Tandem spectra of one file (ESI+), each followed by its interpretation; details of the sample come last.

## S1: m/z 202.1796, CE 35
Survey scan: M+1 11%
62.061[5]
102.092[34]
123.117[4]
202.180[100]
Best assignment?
Likely 4-Hydroxy-1-(2-hydroxyethyl)-2,2,6,6-tetramethylpiperidine, CC1(C)CC(O)CC(C)(C)N1CCO (C11H23NO2, [M+H]+). Elutes at 13.1 min.
Peak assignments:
62.061 C2H8NO+
102.092 C5H12NO+
123.117 C9H15+ (loss of C2H9NO2)
202.180 precursor
Structure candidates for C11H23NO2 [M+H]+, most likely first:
78% 4-Hydroxy-1-(2-hydroxyethyl)-2,2,6,6-tetramethylpiperidine, CC1(C)CC(O)CC(C)(C)N1CCO
4% 1-(2-hydroxyethyl)-2,2,5,6-tetramethylpiperidin-4-ol, CC1C(O)CC(C)(C)N(CCO)C1C
4% 1-(2-hydroxyethyl)-2,2,5,5-tetramethylpiperidin-4-ol, CC1(C)CN(CCO)C(C)(C)CC1O
14% other

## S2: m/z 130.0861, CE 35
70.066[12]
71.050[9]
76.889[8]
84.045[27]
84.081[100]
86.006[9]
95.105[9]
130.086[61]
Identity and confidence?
Tentatively Pipecolic acid, O=C(O)C1CCCCN1 (C6H11NO2, [M+H]+). Class: Carboxylic acids and derivatives. The spectrum may be mixed. Elutes at 13.0 min.
Peak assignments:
70.066 C4H8N+ (loss of C2H4O2)
71.050 C4H7O+ (loss of C2H5NO)
84.045 C4H6NO+ (loss of C2H6O)
84.081 C5H10N+ (loss of CH2O2)
130.086 precursor
Structure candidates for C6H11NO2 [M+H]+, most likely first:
68% Pipecolic acid, O=C(O)C1CCCCN1
32% other

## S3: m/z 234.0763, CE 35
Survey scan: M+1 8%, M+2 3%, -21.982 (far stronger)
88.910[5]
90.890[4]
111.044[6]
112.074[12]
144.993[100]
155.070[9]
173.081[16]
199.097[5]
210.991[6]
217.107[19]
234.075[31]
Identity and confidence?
Tentatively C[N+](C)(CCO)CCCS(=O)(=O)[O-] (C7H17NO4S, [M+Na]+). Elutes at 13.1 min.
Peak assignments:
111.044 C6H7O2+
112.074 C4H11NNaO+
144.993 C3H6NaO3S+ (loss of C4H11NO)
234.075 precursor
Structure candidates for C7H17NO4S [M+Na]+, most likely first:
59% C[N+](C)(CCO)CCCS(=O)(=O)[O-]
41% other

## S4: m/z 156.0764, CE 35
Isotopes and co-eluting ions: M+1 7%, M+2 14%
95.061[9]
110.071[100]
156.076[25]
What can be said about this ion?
Likely histidine, NC(Cc1c[nH]cn1)C(=O)O (C6H9N3O2, [M+H]+). Class: Carboxylic acids and derivatives. Elutes at 13.1 min.
Peak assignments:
95.061 C5H7N2+ (loss of CH3NO2)
110.071 C5H8N3+ histidine immonium
156.076 precursor
Structure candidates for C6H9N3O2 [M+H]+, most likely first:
90% histidine, NC(Cc1c[nH]cn1)C(=O)O
10% other

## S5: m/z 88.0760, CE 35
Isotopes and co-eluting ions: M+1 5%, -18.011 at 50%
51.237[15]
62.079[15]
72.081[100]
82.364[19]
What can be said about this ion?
Best ion formula, uncertain: C4H10NO+. Elutes at 13.0 min.

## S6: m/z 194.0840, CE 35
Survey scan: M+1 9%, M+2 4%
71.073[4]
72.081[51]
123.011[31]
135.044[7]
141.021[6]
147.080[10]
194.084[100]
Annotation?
Best ion formula, uncertain: C7H16NO3S+. Elutes at 13.0 min.
Peak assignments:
72.081 C4H10N+
123.011 C3H7O3S+ (loss of C4H9N)
194.084 precursor

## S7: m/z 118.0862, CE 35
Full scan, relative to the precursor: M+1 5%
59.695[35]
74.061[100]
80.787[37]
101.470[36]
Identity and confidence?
Composition C5H12NO2+; not identified further. This scan alone may not settle the call. Elutes at 13.1 min.

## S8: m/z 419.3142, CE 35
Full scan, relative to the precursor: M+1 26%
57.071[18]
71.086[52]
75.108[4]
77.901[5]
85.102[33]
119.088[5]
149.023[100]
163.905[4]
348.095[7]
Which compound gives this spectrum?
Likely formula C26H42O4 ([M+H]+, ion C26H43O4+). Elutes at 13.1 min.
Peak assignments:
57.071 C4H9+
71.086 C5H11+
85.102 C6H13+
149.023 C8H5O3+
Structure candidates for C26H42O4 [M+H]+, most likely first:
30% Diisononyl phthalate, CC(C)CCCCCCOC(=O)c1ccccc1C(=O)OCCCCCCC(C)C
5% Bis(3,5,5-trimethylhexyl) phthalate, CC(CCOC(=O)c1ccccc1C(=O)OCCC(C)CC(C)(C)C)CC(C)(C)C
3% bis(2,4-dimethylheptyl) benzene-1,2-dicarboxylate, CCCC(C)CC(C)COC(=O)c1ccccc1C(=O)OCC(C)CC(C)CCC
62% other

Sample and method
Organism: Mus musculus
Instrument: Thermo Q Exactive Orbitrap
Sample metadata: time: embryonic day 10; treatment: 13C-glucose infusion of dam for 3 hours; health: diabetic pregnancy (hyperglycemic); genotype: Akita diabetic dam; material: fetal heart; chromatography: HILIC; SeQuant ZIC-HILIC (150 x 2.1mm,5um)
Project: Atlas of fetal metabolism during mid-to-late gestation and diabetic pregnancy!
